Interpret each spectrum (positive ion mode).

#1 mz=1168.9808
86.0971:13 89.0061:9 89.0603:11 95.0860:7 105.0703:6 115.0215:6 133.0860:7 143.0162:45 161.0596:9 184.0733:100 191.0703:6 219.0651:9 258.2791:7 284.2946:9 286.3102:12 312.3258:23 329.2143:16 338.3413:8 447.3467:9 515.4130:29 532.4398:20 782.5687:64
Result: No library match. No confident formula. Small ions: 105.0703 C8H9+, 95.0860 C7H11+, 89.0603 C4H9O2+, 86.0971 C5H12N+. Collision energy 25.

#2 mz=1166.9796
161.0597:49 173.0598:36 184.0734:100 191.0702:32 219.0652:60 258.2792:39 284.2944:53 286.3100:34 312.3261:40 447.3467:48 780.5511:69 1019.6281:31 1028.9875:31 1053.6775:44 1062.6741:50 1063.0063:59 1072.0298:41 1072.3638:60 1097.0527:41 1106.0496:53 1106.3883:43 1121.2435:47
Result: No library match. No confident formula. Collision energy 25.

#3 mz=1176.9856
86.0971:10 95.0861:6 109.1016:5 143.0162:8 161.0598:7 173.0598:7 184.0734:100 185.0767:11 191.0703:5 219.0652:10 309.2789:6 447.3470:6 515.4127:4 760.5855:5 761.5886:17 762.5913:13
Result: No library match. No confident formula. Small ions: 95.0861 C7H11+, 86.0971 C5H12N+. Collision energy 25.

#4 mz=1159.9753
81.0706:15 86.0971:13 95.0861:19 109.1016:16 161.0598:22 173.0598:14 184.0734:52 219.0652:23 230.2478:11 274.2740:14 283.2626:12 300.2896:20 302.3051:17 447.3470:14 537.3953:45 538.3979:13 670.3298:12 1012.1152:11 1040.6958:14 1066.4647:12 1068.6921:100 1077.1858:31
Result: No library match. No confident formula. Small ions: 109.1016 C8H13+, 95.0861 C7H11+, 86.0971 C5H12N+, 81.0706 C6H9+. Collision energy 25.

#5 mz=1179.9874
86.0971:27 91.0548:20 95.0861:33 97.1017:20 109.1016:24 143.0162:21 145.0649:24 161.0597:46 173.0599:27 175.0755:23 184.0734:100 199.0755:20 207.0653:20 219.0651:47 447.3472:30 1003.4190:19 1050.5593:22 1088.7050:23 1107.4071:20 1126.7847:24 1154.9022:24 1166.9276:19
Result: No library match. No confident formula. Small ions: 109.1016 C8H13+, 97.1017 C7H13+, 95.0861 C7H11+, 91.0548 C7H7+, 86.0971 C5H12N+. Possible markers: 91.0548 (benzyl or tropylium). Collision energy 25.

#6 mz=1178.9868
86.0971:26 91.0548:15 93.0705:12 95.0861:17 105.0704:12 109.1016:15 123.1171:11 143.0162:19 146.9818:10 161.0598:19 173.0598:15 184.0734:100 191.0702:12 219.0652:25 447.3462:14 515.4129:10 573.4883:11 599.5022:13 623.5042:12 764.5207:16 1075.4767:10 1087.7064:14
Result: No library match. No confident formula. Small ions: 109.1016 C8H13+, 105.0704 C8H9+, 95.0861 C7H11+, 93.0705 C7H9+, 91.0548 C7H7+, 86.0971 C5H12N+. Collision energy 25.

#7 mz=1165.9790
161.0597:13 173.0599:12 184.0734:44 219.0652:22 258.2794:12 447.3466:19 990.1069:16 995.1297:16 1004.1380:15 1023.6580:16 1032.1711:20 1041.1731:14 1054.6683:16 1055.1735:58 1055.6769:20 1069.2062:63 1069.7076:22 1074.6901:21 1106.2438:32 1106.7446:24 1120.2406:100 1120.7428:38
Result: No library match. No confident formula. Collision energy 25.

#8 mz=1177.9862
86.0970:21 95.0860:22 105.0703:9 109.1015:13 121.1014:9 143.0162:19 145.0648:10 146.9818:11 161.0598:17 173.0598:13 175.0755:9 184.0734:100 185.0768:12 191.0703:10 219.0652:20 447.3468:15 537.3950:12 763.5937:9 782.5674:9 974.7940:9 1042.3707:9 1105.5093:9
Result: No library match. No confident formula. Small ions: 109.1015 C8H13+, 105.0703 C8H9+, 95.0860 C7H11+, 86.0970 C5H12N+. Collision energy 25.

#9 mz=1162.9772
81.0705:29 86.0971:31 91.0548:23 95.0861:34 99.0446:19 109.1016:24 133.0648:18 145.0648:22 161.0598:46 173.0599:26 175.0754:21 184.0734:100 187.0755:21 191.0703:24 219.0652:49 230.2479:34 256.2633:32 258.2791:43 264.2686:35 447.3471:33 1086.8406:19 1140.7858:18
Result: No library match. No confident formula. Small ions: 109.1016 C8H13+, 99.0446 C5H7O2+, 95.0861 C7H11+, 91.0548 C7H7+, 86.0971 C5H12N+, 81.0705 C6H9+. Possible markers: 91.0548 (benzyl or tropylium). Collision energy 25.

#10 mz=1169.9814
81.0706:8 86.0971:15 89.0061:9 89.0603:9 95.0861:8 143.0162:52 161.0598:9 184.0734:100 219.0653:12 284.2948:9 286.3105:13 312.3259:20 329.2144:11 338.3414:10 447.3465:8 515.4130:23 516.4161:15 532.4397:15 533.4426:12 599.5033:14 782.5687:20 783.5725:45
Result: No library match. No confident formula. Small ions: 95.0861 C7H11+, 89.0603 C4H9O2+, 86.0971 C5H12N+, 81.0706 C6H9+. Collision energy 25.

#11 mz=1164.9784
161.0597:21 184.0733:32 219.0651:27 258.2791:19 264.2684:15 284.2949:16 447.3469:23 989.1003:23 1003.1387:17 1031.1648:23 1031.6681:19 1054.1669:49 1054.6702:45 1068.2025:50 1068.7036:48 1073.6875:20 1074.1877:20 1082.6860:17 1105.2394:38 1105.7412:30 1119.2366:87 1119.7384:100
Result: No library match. No confident formula. Collision energy 25.

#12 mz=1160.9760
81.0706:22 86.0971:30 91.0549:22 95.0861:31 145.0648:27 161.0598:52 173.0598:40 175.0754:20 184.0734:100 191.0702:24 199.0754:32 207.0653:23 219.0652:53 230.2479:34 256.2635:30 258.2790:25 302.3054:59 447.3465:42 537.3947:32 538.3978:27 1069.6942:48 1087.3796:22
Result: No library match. No confident formula. Small ions: 95.0861 C7H11+, 91.0549 C7H7+, 86.0971 C5H12N+, 81.0706 C6H9+. Possible markers: 91.0549 (benzyl or tropylium). Collision energy 25.

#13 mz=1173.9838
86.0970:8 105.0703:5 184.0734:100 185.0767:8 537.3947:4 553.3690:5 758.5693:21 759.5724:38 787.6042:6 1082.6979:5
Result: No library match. No confident formula. Small ions: 105.0703 C8H9+, 86.0970 C5H12N+. Collision energy 25.

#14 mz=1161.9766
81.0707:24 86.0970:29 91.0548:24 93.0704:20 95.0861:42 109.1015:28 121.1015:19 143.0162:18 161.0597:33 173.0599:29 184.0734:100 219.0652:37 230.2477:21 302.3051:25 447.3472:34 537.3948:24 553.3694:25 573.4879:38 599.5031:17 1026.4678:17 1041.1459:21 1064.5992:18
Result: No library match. No confident formula. Small ions: 109.1015 C8H13+, 95.0861 C7H11+, 93.0704 C7H9+, 91.0548 C7H7+, 86.0970 C5H12N+, 81.0707 C6H9+. Possible markers: 91.0548 (benzyl or tropylium). Collision energy 25.

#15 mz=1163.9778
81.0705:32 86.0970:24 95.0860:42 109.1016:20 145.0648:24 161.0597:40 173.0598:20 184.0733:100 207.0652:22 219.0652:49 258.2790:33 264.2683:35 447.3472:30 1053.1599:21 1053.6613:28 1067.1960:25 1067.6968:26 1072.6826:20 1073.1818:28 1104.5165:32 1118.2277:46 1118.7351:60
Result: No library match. No confident formula. Small ions: 109.1016 C8H13+, 95.0860 C7H11+, 86.0970 C5H12N+, 81.0705 C6H9+. Collision energy 25.

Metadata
Sample origin: Mus musculus
Mass spectrometer: Thermo Q Exactive Plus Orbitrap
Time: 12 weeks
Material: liver
Treatment: vehicle (PBS)
This injection: condition: PBS; chromatography: None (Direct infusion); sample source: Liver
Title: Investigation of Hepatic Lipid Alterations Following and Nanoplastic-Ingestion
